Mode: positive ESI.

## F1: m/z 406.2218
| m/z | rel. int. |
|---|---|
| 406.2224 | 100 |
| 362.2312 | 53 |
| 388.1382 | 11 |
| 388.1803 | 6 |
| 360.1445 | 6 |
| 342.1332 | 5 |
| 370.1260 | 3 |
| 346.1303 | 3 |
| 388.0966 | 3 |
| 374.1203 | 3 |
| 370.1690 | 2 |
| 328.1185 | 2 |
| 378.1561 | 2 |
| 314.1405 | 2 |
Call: Probably not a sample metabolite as such: calcium adduct ion, CaC16H36N3O6+. tR 225 s.

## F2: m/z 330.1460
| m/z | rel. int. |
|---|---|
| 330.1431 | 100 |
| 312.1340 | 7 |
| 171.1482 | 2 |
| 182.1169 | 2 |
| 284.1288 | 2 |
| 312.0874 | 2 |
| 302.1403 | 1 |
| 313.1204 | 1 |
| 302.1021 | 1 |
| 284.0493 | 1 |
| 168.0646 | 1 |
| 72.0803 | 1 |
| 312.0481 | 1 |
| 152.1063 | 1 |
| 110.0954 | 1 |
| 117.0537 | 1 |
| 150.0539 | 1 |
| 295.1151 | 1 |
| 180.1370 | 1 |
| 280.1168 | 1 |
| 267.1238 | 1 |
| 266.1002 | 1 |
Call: Precursor loses H2O to 312.1340. Low-mass fragments fit 171.1482 C9H19N2O+, 168.0646 C8H10NO3+, 152.1063 C9H14NO+, 117.0537 C5H9O3+, 110.0954 C7H12N+, 72.0803 C4H10N+. No confident formula. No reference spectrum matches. tR 203 s.

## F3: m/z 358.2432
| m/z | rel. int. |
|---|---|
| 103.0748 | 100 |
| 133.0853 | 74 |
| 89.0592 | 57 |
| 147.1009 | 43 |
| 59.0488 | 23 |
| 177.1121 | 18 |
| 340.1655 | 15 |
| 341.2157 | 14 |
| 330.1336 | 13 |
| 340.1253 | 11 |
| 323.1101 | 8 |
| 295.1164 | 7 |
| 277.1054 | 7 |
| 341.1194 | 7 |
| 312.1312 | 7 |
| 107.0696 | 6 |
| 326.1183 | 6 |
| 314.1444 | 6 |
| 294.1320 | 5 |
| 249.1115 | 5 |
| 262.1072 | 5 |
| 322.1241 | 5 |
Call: Precursor loses NH3 to 341.2157. Low-mass fragments fit 147.1009 C7H15O3+, 133.0853 C6H13O3+, 107.0696 C4H11O3+, 103.0748 C5H11O2+, 89.0592 C4H9O2+, 59.0488 C3H7O+. No confident formula. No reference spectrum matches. tR 217 s.

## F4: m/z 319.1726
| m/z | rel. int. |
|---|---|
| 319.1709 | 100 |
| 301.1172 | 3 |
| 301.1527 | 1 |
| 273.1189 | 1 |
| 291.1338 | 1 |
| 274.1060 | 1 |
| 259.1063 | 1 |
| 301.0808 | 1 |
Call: Ion formula C13H28NaO7+; adduct and structure open. Another ion of the same compound would help confirm this. tR 200 s.

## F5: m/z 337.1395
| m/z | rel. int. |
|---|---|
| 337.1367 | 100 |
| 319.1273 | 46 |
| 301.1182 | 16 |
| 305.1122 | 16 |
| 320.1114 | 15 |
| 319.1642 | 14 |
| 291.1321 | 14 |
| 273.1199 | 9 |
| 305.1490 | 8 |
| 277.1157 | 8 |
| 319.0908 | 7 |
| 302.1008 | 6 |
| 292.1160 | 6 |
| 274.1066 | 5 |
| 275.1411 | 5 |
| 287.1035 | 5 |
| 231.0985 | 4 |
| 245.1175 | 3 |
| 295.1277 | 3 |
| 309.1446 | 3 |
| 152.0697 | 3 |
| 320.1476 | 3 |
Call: Best ion formula, uncertain: C16H21N2O6+. tR 186 s.
Annotated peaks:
  m/z 152.0697 C8H10NO2+
  m/z 273.1199 C12H19NO6+•
  m/z 274.1066 C15H16NO4+
  m/z 291.1321 C15H19N2O4+
  m/z 292.1160 C15H18NO5+
  m/z 295.1277 C14H19N2O5+
  m/z 302.1008 C16H16NO5+
  m/z 305.1122 C15H17N2O5+
  m/z 319.1273 C16H19N2O5+
  m/z 320.1114 C16H18NO6+
  m/z 337.1367 precursor

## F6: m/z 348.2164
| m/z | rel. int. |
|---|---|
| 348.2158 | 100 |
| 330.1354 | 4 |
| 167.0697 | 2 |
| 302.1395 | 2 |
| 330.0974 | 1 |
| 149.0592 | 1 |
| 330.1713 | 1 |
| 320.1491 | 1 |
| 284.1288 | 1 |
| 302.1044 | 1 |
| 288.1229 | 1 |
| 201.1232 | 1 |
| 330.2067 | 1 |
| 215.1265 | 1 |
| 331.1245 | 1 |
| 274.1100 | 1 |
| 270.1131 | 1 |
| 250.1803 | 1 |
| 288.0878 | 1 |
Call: Ion formula C20H30NO4+; adduct and structure open. This scan alone may not settle the call. tR 212 s.

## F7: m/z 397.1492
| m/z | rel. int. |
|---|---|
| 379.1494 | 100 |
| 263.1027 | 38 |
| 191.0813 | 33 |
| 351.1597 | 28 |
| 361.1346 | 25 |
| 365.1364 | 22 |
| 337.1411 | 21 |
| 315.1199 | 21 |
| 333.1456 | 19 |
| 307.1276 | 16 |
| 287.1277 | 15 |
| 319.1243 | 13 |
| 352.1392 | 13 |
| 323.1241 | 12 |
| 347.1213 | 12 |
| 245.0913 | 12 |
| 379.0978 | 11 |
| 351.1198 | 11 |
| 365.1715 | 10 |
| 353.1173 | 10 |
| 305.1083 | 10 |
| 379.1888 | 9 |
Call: Likely metal adduct ion. This scan alone may not settle the call. tR 215 s.

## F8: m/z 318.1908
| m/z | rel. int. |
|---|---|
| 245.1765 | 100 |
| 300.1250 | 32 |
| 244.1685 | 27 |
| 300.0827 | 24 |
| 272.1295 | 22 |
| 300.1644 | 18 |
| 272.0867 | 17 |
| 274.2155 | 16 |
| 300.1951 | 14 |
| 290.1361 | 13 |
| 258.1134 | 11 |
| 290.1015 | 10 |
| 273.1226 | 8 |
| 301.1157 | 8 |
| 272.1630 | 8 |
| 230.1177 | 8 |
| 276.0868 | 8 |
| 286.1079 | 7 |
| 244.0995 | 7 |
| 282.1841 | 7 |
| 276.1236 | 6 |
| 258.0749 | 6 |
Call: Best ion formula, uncertain: C15H28NO6+. This scan alone may not settle the call. tR 206 s.

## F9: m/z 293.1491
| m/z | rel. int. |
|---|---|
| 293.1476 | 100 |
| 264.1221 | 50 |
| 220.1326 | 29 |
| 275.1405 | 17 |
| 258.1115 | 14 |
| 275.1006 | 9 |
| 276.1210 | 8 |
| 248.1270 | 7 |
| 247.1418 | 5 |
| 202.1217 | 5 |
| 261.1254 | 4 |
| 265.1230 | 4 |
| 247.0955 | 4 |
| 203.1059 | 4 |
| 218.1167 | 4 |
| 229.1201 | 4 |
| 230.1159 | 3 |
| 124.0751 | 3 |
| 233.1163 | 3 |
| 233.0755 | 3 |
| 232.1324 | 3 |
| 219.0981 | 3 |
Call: Best ion formula, uncertain: C15H21N2O4+. tR 223 s.
Structure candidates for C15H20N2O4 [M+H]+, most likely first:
  Epiderstatin, CC1CC(C)C(O)=NC1=CC(=O)CC1CC(=O)N=C(O)C1 (18%)
  Bripiodionen, CC(C)C1OC(=C2C(=O)C(CC(N)=O)N=C2O)C=CC1C (9%)
  something else (73%)
Annotated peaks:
  m/z 124.0751 C7H10NO+
  m/z 202.1217 C13H16NO+
  m/z 203.1059 C13H15O2+
  m/z 218.1167 C13H16NO2+
  m/z 220.1326 C13H18NO2+
  m/z 230.1159 C14H16NO2+
  m/z 232.1324 C14H18NO2+
  m/z 233.1163 C14H17O3+
  m/z 247.0955 C14H15O4+
  m/z 248.1270 C14H18NO3+
  m/z 258.1115 C15H16NO3+
  m/z 264.1221 C14H18NO4+
  m/z 276.1210 C15H18NO4+
  m/z 293.1476 precursor

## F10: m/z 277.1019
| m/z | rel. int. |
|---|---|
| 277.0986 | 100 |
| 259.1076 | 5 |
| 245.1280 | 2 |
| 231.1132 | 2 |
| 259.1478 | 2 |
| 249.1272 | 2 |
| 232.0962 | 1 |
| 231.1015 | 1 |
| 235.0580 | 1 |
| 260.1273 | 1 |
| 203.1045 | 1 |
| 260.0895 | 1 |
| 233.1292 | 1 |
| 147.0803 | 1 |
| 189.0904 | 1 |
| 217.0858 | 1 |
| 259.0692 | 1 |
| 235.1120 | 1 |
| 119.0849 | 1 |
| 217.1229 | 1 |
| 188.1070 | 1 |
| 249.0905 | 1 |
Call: Probably not a sample metabolite as such: calcium adduct ion, CaC10H23NO3S+. tR 184 s.

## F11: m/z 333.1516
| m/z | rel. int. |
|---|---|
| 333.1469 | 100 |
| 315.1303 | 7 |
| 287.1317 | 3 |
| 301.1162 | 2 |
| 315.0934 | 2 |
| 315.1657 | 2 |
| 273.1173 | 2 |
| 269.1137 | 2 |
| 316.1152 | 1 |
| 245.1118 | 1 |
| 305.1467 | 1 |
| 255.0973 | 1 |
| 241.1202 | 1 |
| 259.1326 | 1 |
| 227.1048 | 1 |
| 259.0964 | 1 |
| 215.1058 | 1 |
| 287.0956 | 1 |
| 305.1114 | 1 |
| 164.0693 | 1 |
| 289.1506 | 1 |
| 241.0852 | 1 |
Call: Probably not a sample metabolite as such: calcium adduct ion, CaC13H29N2O3S+. tR 204 s.

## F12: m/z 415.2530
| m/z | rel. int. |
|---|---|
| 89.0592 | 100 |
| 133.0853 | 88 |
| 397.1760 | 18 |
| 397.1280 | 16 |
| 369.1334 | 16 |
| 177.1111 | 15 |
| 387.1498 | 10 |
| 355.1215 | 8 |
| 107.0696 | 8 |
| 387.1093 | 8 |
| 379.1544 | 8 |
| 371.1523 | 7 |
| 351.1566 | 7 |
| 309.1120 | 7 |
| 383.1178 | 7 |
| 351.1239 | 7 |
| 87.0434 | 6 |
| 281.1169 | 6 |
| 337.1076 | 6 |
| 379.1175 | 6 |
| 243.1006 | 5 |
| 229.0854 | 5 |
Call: Tentatively Nonaethylene glycol, OCCOCCOCCOCCOCCOCCOCCOCCOCCO (C18H38O10, [M+H]+). Class: Organooxygen compounds. tR 210 s.
Structure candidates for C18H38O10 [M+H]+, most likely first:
  Nonaethylene glycol, OCCOCCOCCOCCOCCOCCOCCOCCOCCO (59%)
  something else (41%)
Annotated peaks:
  m/z 87.0434 C4H7O2+
  m/z 89.0592 C4H9O2+
  m/z 107.0696 C4H11O3+
  m/z 133.0853 C6H13O3+
  m/z 177.1111 C8H17O4+

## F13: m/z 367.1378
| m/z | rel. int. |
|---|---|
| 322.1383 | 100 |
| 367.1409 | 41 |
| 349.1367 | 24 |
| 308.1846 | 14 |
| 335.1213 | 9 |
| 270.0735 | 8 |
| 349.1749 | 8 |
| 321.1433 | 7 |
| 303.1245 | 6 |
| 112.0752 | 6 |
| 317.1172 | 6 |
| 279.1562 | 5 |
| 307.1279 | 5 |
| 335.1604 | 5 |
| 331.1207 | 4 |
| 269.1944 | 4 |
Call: Best ion formula, uncertain: C16H24NaO8+. This scan alone may not settle the call. tR 225 s.
Annotated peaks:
  m/z 279.1562 C14H24NaO4+
  m/z 322.1383 C15H23NaO6+•

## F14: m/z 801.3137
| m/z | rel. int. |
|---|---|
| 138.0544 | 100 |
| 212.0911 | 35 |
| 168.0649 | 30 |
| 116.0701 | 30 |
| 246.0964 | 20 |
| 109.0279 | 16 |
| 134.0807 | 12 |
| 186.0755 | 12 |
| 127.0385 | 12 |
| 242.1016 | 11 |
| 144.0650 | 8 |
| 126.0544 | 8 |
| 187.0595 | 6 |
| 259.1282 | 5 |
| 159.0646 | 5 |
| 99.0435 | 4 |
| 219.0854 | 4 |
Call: Best ion formula, uncertain: C32H53N2O21+. tR 174 s.
Annotated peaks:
  m/z 99.0435 C5H7O2+
  m/z 109.0279 C6H5O2+
  m/z 116.0701 C5H10NO2+
  m/z 126.0544 C6H8NO2+
  m/z 127.0385 C6H7O3+
  m/z 134.0807 C5H12NO3+
  m/z 138.0544 C7H8NO2+
  m/z 144.0650 C6H10NO3+
  m/z 159.0646 C7H11O4+
  m/z 168.0649 C8H10NO3+
  m/z 186.0755 C8H12NO4+
  m/z 187.0595 C8H11O5+
  m/z 212.0911 C10H14NO4+
  m/z 219.0854 C9H15O6+
  m/z 242.1016 C11H16NO5+
  m/z 246.0964 C10H16NO6+
  m/z 259.1282 C11H19N2O5+

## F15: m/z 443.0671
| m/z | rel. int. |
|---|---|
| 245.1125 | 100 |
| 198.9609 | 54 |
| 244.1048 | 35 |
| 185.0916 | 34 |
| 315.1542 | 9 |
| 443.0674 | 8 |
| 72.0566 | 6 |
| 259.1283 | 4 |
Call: Tentative formulas, best first: C18H20ClN2O7S+ (85% of fragment height). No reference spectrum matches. tR 172 s.

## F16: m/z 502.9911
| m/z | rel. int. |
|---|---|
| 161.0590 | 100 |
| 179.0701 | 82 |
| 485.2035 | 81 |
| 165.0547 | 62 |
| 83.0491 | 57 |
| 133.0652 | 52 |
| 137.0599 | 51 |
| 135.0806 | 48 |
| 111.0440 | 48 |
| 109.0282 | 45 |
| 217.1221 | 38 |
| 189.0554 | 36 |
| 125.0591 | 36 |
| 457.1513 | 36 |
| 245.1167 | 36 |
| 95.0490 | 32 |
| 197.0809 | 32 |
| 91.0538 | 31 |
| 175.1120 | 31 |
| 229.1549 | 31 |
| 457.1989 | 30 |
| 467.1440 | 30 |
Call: Low-mass fragments fit 125.0591 C7H9O2+, 111.0440 C6H7O2+, 109.0282 C6H5O2+, 95.0490 C6H7O+, 91.0538 C7H7+, 83.0491 C5H7O+. No confident formula. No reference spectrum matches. tR 203 s.

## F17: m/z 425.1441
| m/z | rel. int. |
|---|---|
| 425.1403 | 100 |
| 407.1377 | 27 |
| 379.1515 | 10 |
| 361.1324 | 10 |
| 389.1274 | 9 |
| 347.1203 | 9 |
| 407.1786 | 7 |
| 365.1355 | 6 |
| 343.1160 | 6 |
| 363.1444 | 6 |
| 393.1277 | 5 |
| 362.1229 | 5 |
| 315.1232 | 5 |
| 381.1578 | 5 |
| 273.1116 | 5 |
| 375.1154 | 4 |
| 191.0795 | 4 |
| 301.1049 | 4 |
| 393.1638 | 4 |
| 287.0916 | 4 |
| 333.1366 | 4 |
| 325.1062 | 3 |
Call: No confident formula. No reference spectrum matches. tR 188 s.

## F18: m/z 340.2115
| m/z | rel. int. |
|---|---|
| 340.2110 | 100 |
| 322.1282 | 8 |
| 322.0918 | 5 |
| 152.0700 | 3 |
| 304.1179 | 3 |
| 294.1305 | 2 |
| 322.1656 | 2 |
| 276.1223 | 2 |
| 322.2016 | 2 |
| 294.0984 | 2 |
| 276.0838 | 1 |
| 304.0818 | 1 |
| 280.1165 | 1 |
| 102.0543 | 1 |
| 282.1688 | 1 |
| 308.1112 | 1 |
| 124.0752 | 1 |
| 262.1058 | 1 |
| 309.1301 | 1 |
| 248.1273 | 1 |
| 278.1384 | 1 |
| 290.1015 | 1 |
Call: Probably not a sample metabolite as such: calcium adduct ion, CaC12H34N3O5+. tR 171 s.

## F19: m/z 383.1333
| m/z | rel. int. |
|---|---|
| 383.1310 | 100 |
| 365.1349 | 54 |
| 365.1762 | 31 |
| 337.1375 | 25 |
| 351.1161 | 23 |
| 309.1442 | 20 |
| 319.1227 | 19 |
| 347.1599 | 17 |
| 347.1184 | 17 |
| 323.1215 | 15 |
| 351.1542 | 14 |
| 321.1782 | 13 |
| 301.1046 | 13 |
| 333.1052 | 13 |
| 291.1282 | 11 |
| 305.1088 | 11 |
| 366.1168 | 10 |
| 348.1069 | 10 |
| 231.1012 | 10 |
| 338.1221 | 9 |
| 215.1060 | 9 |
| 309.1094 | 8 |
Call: Likely metal adduct ion. tR 192 s.

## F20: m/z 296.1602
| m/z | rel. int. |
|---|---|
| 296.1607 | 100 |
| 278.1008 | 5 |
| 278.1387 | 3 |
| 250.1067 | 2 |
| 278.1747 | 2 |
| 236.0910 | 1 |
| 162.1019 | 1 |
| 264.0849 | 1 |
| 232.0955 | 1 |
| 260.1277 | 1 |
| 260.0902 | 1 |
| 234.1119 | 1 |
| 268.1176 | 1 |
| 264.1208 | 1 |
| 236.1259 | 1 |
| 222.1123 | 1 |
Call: Best ion formula, uncertain: C14H22N3O4+. Another ion of the same compound would help confirm this. tR 181 s.

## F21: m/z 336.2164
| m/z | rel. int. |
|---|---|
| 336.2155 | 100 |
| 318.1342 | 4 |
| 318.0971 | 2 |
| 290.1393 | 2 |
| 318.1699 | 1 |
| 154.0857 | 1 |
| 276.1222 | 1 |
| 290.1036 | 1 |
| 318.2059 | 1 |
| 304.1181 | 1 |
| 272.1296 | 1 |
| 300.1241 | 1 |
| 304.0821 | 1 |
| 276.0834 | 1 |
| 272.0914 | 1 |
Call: Probably not a sample metabolite as such: calcium adduct ion, CaC13H34N3O4+. tR 218 s.

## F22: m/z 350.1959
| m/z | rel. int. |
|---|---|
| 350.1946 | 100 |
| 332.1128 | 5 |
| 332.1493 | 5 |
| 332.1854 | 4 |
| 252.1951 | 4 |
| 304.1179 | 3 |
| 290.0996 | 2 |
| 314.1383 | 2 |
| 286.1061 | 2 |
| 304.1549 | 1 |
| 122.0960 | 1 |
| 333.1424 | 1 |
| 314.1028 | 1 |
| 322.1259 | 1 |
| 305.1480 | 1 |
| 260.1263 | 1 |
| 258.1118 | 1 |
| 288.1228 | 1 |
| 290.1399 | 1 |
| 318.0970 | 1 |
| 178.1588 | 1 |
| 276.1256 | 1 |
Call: Low-mass fragments fit 122.0960 C8H12N+. No confident formula. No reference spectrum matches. tR 190 s.

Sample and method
Source given for the study: environmental samples
Acquired on: LTQ Orbitrap Elite
Material: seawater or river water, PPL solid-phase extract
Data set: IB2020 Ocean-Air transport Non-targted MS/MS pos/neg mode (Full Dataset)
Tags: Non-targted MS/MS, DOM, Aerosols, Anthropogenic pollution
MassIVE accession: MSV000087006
